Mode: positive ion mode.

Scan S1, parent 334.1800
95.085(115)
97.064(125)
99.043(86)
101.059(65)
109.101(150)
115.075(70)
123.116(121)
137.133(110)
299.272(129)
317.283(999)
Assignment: By mass alone: 137.133 C10H17+, 123.116 C9H15+, 109.101 C8H13+, 101.059 C5H9O2+, 95.085 C7H11+. RT 647 s.

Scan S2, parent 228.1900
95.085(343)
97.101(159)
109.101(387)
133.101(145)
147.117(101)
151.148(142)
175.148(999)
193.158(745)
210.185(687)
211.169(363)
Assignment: Unassigned. RT 632 s.

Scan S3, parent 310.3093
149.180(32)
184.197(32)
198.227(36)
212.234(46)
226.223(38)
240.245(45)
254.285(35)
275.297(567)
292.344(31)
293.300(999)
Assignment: Best ion formula, uncertain: C20H40NO+. Some main peaks are unassigned, so the spectrum may be mixed. RT 698 s.

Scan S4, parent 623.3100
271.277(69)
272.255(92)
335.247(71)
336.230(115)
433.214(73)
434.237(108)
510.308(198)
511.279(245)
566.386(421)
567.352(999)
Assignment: Best ion formula, uncertain: C38H43N2O6+. RT 744 s.

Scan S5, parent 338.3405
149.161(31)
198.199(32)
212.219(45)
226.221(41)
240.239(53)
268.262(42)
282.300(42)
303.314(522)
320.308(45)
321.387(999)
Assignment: Composition C22H44NO+; not identified further. This scan alone may not settle the call. Some main peaks are unassigned, so the spectrum may be mixed. RT 920 s.

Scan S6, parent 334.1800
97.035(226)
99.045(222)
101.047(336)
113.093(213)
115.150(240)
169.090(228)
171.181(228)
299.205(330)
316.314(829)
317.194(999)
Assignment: Unknown. RT 837 s.

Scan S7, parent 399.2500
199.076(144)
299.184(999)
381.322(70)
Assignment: Composition C18H40O7P+; not identified further. This scan alone may not settle the call. RT 1800 s.

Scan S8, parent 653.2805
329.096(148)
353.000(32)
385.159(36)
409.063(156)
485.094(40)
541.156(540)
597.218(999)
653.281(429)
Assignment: Formula candidates: C36H42N2NaO8+ (95% of fragment height). Losses from the precursor: C4H8 to 597.218. RT 586 s.

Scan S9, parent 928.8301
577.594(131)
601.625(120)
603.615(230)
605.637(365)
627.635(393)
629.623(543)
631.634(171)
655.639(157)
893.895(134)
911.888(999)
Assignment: Best ion formula, uncertain: C59H110NO6+. RT 1710 s.

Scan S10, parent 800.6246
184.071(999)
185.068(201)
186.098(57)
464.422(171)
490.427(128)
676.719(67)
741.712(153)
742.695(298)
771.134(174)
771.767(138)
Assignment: Tentatively the lipid SM 39:4;O3 (C44H83N2O7P, [M+NH4]+). RT 1204 s.
Peak formulas, by exact mass: 185.068 C4H14N2O4P+; 184.071 C7H10N3O3+

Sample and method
Source: Homo sapiens
Mass spectrometer: LTQ Velos ETD
Preparation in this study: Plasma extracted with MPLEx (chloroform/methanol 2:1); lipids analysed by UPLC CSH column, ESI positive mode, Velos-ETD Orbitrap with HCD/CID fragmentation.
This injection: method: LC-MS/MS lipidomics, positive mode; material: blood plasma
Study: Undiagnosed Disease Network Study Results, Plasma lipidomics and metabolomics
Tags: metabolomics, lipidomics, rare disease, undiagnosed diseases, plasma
